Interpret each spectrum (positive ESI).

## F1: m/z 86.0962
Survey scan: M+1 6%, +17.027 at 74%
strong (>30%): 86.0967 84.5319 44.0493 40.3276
Composition C5H12N+; not identified further. This scan alone may not settle the call. tR 10.3 min. Collision energy 50.

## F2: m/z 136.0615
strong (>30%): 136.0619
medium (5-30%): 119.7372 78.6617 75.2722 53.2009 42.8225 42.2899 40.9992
Composition C5H6N5+; not identified further. This scan alone may not settle the call. tR 10.3 min. Collision energy 50.

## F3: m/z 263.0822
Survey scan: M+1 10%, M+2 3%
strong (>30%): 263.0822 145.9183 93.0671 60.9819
Tentative composition C8H20KN2O3S+. Another ion of the same compound would help confirm this. tR 10.2 min. Collision energy 50.

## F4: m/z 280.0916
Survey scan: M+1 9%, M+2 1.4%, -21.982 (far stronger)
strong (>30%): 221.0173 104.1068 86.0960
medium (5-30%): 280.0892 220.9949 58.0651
[M+Na]+ of C8H20NO6P, probably Glycero-3-phosphocholine, C[N+](C)(C)CCOP(=O)([O-])OCC(O)CO. Estimated probability 0.73. tR 10.3 min. Collision energy 50.
Candidates for C8H20NO6P [M+Na]+, with the chance of each: Glycero-3-phosphocholine, C[N+](C)(C)CCOP(=O)([O-])OCC(O)CO: 73%; beta-glycerylphosphocholine, C[N+](C)(C)CCOP(=O)([O-])OC(CO)CO: 7%; none of these: 20%
Peak assignments: 280.0892: C8H20NNaO6P+ precursor; 104.1068: C5H14NO+ choline; 86.0960: C5H12N+; 58.0651: C3H8N+ dimethyliminium

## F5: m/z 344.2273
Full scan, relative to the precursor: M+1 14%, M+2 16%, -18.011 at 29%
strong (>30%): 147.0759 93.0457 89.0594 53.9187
Tentatively heptaethylene glycol, OCCOCCOCCOCCOCCOCCOCCO (C14H30O8, [M+NH4]+). Much of the strong signal is not assigned to this ion. tR 10.3 min. Collision energy 50.

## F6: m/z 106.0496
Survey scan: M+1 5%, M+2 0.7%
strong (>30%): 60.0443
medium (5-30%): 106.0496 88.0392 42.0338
[M+H]+ of C3H7NO3, probably SERINE, NC(CO)C(=O)O. Likely class: Carboxylic acids and derivatives. Estimated probability 0.85. tR 10.3 min. Collision energy 50.
Candidates for C3H7NO3 [M+H]+, with the chance of each: SERINE, NC(CO)C(=O)O: 85%; none of these: 15%
Peak assignments: 106.0496: C3H8NO3+ precursor; 88.0392: C3H6NO2+; 60.0443: C2H6NO+; 42.0338: C2H4N+

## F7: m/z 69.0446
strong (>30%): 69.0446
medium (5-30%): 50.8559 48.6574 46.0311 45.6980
Composition C3H5N2+; not identified further. Another ion of the same compound would help confirm this. tR 10.3 min. Collision energy 50.

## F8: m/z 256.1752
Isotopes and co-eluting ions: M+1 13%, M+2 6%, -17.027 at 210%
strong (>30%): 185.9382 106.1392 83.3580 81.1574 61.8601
Tentative composition C10H26NO6+. Another ion of the same compound would help confirm this. Much of the strong signal is not assigned to this ion. tR 10.3 min. Collision energy 50.

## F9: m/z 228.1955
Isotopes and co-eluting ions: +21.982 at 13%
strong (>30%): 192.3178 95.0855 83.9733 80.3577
Composition C13H26NO2+; not identified further. This scan alone may not settle the call. Much of the strong signal is not assigned to this ion. tR 10.3 min. Collision energy 50.

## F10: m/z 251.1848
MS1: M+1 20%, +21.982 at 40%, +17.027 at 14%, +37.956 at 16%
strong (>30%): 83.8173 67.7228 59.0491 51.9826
Tentative composition C12H27O5+. This scan alone may not settle the call. Much of the strong signal is not assigned to this ion. tR 10.3 min. Collision energy 50.

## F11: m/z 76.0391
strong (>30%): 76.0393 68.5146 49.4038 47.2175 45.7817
Tentative composition C2H6NO2+. This scan alone may not settle the call. Much of the strong signal is not assigned to this ion. tR 10.2 min. Collision energy 50.

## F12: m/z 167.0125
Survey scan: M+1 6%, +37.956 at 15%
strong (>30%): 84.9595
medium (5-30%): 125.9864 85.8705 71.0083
Reads as inorganic or metal-containing ion. Estimated probability 0.65. tR 10.3 min. Collision energy 50.

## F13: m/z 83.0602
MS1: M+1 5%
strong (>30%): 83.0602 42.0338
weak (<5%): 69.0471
Composition C4H7N2+; not identified further. This scan alone may not settle the call. Estimated probability 0.98. tR 10.3 min. Collision energy 50.
Peak assignments: 83.0602: C4H7N2+ precursor; 42.0338: C2H4N+

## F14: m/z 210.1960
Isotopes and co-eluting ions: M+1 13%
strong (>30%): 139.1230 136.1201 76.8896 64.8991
Composition C12H24N3+; not identified further. This scan alone may not settle the call. Much of the strong signal is not assigned to this ion. tR 10.2 min. Collision energy 50.

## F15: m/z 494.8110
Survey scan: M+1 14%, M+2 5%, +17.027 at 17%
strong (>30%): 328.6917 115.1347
Reads as inorganic or metal-containing ion. This scan alone may not settle the call. Estimated probability 0.78. tR 10.2 min. Collision energy 50.

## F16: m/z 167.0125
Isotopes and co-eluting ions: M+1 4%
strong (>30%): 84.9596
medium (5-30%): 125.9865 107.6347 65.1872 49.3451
Reads as inorganic or metal-containing ion. This scan alone may not settle the call. Estimated probability 0.78. tR 10.2 min. Collision energy 50.

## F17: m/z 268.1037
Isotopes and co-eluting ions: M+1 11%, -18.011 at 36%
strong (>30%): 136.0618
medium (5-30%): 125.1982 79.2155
Composition C10H14N5O4+; not identified further. This scan alone may not settle the call. Estimated probability 0.97. tR 10.2 min. Collision energy 50.
Candidates for C10H13N5O4 [M+H]+, with the chance of each: 2-(hydroxymethyl)-5-(2-imino-1H-purin-9-yl)oxolane-3,4-diol, N=c1nc2c(c[nH]1)ncn2C1OC(CO)C(O)C1O: 14%; 2-(6-aminopurin-9-yl)oxane-3,4,5-triol, Nc1ncnc2c1ncn2C1OCC(O)C(O)C1O: 4%; Adenosine, Nc1ncnc2c1ncn2C1OC(CO)C(O)C1O: 3%; none of these: 79%
Peak assignments: 136.0618: C5H6N5+

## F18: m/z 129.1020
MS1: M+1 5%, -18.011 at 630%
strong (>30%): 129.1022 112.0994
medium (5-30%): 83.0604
C6H13N2O+; most likely C6H12N2O as [M+H]+. No structure assigned. Estimated probability 0.88. tR 10.2 min. Collision energy 50.
Candidates for C6H12N2O [M+H]+, with the chance of each: 1-oxido-4-aza-1-azoniabicyclo[2.2.2]octane, [O-][N+]12CCN(CC1)CC2: 24%; N-(3,4,5,6-tetrahydro-2H-azepin-7-yl)hydroxylamine, ONC1=NCCCCC1: 14%; CCC1=NCCCN1O: 6%; none of these: 56%
Peak assignments: 129.1022: C6H13N2O+ precursor; 83.0604: C4H7N2+

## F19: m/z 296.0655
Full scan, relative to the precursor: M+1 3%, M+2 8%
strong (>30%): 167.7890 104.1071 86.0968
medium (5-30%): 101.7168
Tentatively Glycero-3-phosphocholine, C[N+](C)(C)CCOP(=O)([O-])OCC(O)CO (C8H20NO6P, [M+K]+). Estimated probability 0.55. tR 10.3 min. Collision energy 50.
Candidates for C8H20NO6P [M+K]+, with the chance of each: Glycero-3-phosphocholine, C[N+](C)(C)CCOP(=O)([O-])OCC(O)CO: 55%; none of these: 45%
Peak assignments: 104.1071: C5H14NO+; 86.0968: C5H12N+

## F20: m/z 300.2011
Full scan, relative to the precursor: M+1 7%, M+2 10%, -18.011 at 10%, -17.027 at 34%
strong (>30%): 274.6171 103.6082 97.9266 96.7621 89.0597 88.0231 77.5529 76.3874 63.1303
Tentative composition C12H30NO7+. Another ion of the same compound would help confirm this. Much of the strong signal is not assigned to this ion. tR 10.2 min. Collision energy 50.

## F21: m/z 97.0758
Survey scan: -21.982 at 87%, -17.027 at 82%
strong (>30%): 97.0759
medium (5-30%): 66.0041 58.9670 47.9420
Tentative composition C5H9N2+. tR 10.2 min. Collision energy 50.

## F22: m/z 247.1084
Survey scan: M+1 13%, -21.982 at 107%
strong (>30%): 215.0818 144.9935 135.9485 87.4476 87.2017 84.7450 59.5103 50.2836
Composition C8H20N2NaO3S+; not identified further. Another ion of the same compound would help confirm this. Much of the strong signal is not assigned to this ion. tR 10.2 min. Collision energy 50.

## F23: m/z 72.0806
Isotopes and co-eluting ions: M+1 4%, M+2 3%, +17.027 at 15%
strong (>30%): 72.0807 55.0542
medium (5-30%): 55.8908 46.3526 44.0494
C4H10N+; most likely C4H9N as [M+H]+. No structure assigned. Estimated probability 0.86. tR 10.3 min. Collision energy 50.
Candidates for C4H9N [M+H]+, with the chance of each: Pyrrolidine, C1CCNC1: 18%; none of these: 82%
Peak assignments: 72.0807: C4H10N+ precursor; 55.0542: C4H7+; 44.0494: C2H6N+

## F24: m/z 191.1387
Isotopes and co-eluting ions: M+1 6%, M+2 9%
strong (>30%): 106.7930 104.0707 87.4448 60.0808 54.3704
C8H19N2O3+; most likely C8H18N2O3 as [M+H]+. No structure assigned. Likely class: Carboxylic acids and derivatives. Estimated probability 0.85. tR 10.2 min. Collision energy 50.
Peak assignments: 104.0707: C4H10NO2+; 60.0808: C3H10N+

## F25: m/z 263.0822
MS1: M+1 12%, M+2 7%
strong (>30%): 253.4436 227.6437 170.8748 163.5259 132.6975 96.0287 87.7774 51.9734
Tentative composition C8H20KN2O3S+. Another ion of the same compound would help confirm this. Much of the strong signal is not assigned to this ion. tR 10.3 min. Collision energy 50.

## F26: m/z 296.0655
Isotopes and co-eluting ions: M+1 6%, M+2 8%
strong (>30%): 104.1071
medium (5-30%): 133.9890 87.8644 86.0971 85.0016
[M+K]+ of C8H20NO6P; a weak lead is Glycero-3-phosphocholine, C[N+](C)(C)CCOP(=O)([O-])OCC(O)CO or something close to it. Estimated probability 0.64. tR 10.2 min. Collision energy 50.
Candidates for C8H20NO6P [M+K]+, with the chance of each: Glycero-3-phosphocholine, C[N+](C)(C)CCOP(=O)([O-])OCC(O)CO: 49%; none of these: 51%
Peak assignments: 104.1071: C5H14NO+; 86.0971: C5H12N+

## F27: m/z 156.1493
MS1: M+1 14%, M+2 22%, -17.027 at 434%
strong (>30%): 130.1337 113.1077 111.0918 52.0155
Tentatively 1-Ethyl-3-(3-dimethylaminopropyl)carbodiimide, CCN=C=NCCCN(C)C (C8H17N3, [M+H]+). Estimated probability 0.56. tR 10.2 min. Collision energy 50.
Candidates for C8H17N3 [M+H]+, with the chance of each: 1-Ethyl-3-(3-dimethylaminopropyl)carbodiimide, CCN=C=NCCCN(C)C: 56%; 2-(2-propyl-4,5-dihydroimidazol-1-yl)ethanamine, CCCC1=NCCN1CCN: 6%; 1,4-dimethyl-3-propyl-5,6-dihydro-1,2,4-triazine, CCCC1=NN(C)CCN1C: 5%; none of these: 33%
Peak assignments: 130.1337: C6H16N3+; 113.1077: C6H13N2+; 111.0918: C6H11N2+

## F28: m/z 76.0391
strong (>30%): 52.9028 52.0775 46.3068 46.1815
Tentative composition C2H6NO2+. This scan alone may not settle the call. Much of the strong signal is not assigned to this ion. tR 10.3 min. Collision energy 50.

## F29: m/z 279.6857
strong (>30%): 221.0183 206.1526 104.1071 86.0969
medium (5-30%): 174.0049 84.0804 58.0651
Low-mass fragments fit 58.0651 C3H8N+. The spectrum may be mixed. tR 10.2 min. Collision energy 50.

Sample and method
Species: Homo sapiens (uninfected)
Mass spectrometer: Thermo Orbitrap Exploris 240
Material: red blood cells
Time: 8 h
Treatment: vehicle (DMSO)
Health: uninfected
Run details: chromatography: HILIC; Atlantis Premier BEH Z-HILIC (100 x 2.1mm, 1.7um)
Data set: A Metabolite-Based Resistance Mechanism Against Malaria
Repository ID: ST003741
